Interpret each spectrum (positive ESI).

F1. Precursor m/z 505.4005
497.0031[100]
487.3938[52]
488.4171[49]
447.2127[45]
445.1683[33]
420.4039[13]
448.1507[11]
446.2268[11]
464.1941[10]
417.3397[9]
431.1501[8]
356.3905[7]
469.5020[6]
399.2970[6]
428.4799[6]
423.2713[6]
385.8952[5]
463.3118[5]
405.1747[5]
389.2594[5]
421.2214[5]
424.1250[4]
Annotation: Ion formula probably C30H53N2O4+. This scan alone may not settle the call. It comes off at 31.1 min.

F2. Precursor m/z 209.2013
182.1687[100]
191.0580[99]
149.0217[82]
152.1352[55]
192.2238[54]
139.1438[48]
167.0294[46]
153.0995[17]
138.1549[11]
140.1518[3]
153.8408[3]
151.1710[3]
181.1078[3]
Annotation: Ion formula probably C13H25N2+. This scan alone may not settle the call. It comes off at 31.5 min.

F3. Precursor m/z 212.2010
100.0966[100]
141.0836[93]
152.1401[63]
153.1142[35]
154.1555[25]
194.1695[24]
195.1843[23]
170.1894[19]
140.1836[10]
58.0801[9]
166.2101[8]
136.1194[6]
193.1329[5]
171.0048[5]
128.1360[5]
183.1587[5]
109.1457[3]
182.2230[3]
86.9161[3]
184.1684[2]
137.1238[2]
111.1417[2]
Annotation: Ion formula probably C13H26NO+. It comes off at 31.5 min.

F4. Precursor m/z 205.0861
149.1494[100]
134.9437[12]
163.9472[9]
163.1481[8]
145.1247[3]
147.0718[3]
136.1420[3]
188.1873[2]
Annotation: Ion formula probably C12H13O3+. This scan alone may not settle the call. Much of the strong signal is not assigned to this ion. It comes off at 31.6 min.

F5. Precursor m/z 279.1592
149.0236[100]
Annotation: C16H23O4+; most likely C16H22O4 as [M+H]+. No structure assigned. (p = 0.78). It comes off at 31.6 min.
Ranked candidates for C16H22O4 [M+H]+: Dibutyl phthalate, CCCCOC(=O)c1ccccc1C(=O)OCCCC 0.30; Diisobutyl phthalate, CC(C)COC(=O)c1ccccc1C(=O)OCC(C)C 0.07; Octyl hydrogen phthalate, CCCCCCCCOC(=O)c1ccccc1C(=O)O 0.07; not listed 0.56
Peak assignments: 149.0236: C8H5O3+

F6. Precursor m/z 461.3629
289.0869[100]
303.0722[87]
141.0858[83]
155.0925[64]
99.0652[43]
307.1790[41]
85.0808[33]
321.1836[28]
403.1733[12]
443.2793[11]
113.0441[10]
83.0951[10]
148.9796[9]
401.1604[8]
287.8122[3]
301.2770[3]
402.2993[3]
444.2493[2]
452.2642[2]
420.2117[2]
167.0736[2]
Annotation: Ion formula probably C29H49O4+. Another ion of the same compound would help confirm this. Much of the strong signal is not assigned to this ion. It comes off at 31.8 min.

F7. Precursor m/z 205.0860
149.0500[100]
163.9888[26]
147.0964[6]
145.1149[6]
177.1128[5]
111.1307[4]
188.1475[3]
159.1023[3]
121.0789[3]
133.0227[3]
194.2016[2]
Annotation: Ion formula probably C12H13O3+. This scan alone may not settle the call. Much of the strong signal is not assigned to this ion. It comes off at 31.9 min.

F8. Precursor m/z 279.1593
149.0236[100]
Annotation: [M+H]+ of C16H22O4; a weak lead is Dibutyl phthalate, CCCCOC(=O)c1ccccc1C(=O)OCCCC or something close to it. Likely class: Benzene and substituted derivatives. (p = 0.52). It comes off at 32.0 min.
Ranked candidates for C16H22O4 [M+H]+: Dibutyl phthalate, CCCCOC(=O)c1ccccc1C(=O)OCCCC 0.52; Diisobutyl phthalate, CC(C)COC(=O)c1ccccc1C(=O)OCC(C)C 0.06; Octyl hydrogen phthalate, CCCCCCCCOC(=O)c1ccccc1C(=O)O 0.04; not listed 0.38
Peak assignments: 149.0236: C8H5O3+

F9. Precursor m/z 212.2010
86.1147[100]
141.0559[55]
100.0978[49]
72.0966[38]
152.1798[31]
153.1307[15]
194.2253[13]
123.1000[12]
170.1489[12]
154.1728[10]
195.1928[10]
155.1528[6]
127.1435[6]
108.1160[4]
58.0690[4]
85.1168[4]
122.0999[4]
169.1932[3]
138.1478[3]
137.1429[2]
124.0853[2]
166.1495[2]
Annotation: Ion formula probably C13H26NO+. Much of the strong signal is not assigned to this ion. It comes off at 32.1 min.

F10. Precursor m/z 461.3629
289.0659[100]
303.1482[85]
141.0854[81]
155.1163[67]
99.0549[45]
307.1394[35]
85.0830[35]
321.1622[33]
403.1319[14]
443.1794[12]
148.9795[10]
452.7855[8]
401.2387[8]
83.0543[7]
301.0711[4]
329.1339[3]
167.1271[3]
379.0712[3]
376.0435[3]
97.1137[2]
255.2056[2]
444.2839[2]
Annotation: Ion formula probably C29H49O4+. Another ion of the same compound would help confirm this. Much of the strong signal is not assigned to this ion. It comes off at 32.2 min.

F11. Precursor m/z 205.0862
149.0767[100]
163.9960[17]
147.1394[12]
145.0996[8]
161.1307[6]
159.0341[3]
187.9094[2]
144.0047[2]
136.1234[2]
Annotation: Ion formula probably C12H13O3+. This scan alone may not settle the call. Much of the strong signal is not assigned to this ion. It comes off at 32.3 min.

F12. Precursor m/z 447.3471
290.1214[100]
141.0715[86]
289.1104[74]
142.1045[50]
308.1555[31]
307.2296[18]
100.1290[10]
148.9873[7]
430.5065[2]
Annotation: Ion formula probably C28H47O4+. This scan alone may not settle the call. Much of the strong signal is not assigned to this ion. It comes off at 32.4 min.

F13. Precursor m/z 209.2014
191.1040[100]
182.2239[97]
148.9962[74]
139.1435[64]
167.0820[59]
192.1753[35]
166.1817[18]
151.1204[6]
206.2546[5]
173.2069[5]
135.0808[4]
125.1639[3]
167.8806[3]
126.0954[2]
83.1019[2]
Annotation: Losses from the precursor: NH3 to 192.1753. It comes off at 32.6 min.

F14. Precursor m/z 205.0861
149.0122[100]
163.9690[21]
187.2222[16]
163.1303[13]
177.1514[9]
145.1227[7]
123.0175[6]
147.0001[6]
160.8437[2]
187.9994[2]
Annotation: Ion formula probably C12H13O3+. This scan alone may not settle the call. Much of the strong signal is not assigned to this ion. It comes off at 32.7 min.

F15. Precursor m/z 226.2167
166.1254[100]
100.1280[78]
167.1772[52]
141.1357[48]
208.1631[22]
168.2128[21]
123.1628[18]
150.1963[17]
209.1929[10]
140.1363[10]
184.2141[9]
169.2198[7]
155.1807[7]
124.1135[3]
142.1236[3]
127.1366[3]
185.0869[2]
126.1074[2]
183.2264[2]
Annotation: Ion formula probably C14H28NO+. This scan alone may not settle the call. Much of the strong signal is not assigned to this ion. It comes off at 32.9 min.

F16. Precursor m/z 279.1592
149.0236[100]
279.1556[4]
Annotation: C16H23O4+; most likely C16H22O4 as [M+H]+. No structure assigned. (p = 0.84). It comes off at 32.9 min.
Ranked candidates for C16H22O4 [M+H]+: Diisobutyl phthalate, CC(C)COC(=O)c1ccccc1C(=O)OCC(C)C 0.30; Dibutyl phthalate, CCCCOC(=O)c1ccccc1C(=O)OCCCC 0.07; Octyl hydrogen phthalate, CCCCCCCCOC(=O)c1ccccc1C(=O)O 0.05; not listed 0.58
Peak assignments: 149.0236: C8H5O3+

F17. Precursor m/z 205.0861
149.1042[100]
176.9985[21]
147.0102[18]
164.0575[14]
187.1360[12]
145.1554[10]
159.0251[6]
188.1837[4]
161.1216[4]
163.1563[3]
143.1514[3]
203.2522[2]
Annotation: Ion formula probably C12H13O3+. This scan alone may not settle the call. Much of the strong signal is not assigned to this ion. It comes off at 33.1 min.

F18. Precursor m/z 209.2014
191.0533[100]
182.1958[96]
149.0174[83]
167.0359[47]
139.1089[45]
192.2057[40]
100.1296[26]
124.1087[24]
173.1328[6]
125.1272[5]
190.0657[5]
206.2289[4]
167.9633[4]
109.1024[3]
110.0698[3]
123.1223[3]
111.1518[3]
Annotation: Likely siloxane background ion. This scan alone may not settle the call. (p = 0.93). It comes off at 33.2 min.

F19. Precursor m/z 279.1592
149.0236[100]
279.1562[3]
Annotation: C16H23O4+; most likely C16H22O4 as [M+H]+. No structure assigned. (p = 0.76). It comes off at 33.3 min.
Ranked candidates for C16H22O4 [M+H]+: Dibutyl phthalate, CCCCOC(=O)c1ccccc1C(=O)OCCCC 0.35; Diisobutyl phthalate, CC(C)COC(=O)c1ccccc1C(=O)OCC(C)C 0.08; Octyl hydrogen phthalate, CCCCCCCCOC(=O)c1ccccc1C(=O)O 0.06; not listed 0.51
Peak assignments: 149.0236: C8H5O3+; 279.1562: C16H23O4+ precursor

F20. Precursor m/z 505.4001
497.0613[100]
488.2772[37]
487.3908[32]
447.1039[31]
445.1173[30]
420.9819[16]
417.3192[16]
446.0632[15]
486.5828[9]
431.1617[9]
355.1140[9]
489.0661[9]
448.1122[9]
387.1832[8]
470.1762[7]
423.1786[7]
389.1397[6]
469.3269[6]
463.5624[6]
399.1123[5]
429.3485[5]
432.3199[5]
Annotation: Ion formula probably C30H53N2O4+. This scan alone may not settle the call. Much of the strong signal is not assigned to this ion. It comes off at 33.5 min.

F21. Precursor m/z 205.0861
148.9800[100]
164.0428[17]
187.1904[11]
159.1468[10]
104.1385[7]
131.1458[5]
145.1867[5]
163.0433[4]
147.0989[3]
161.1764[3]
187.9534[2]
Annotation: Ion formula probably C12H13O3+. This scan alone may not settle the call. Much of the strong signal is not assigned to this ion. It comes off at 33.6 min.

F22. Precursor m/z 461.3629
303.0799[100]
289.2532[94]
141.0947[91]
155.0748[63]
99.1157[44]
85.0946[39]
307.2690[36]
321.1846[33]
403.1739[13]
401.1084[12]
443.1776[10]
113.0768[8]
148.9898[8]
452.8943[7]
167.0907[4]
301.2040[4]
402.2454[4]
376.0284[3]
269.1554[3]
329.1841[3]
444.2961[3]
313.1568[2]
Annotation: Ion formula probably C29H49O4+. Another ion of the same compound would help confirm this. Much of the strong signal is not assigned to this ion. It comes off at 33.9 min.

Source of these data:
Acquired on: LTQ Velos ETD
Sample metadata: method: lipidomics LC-MS/MS positive mode; run type: pooled QC
Study: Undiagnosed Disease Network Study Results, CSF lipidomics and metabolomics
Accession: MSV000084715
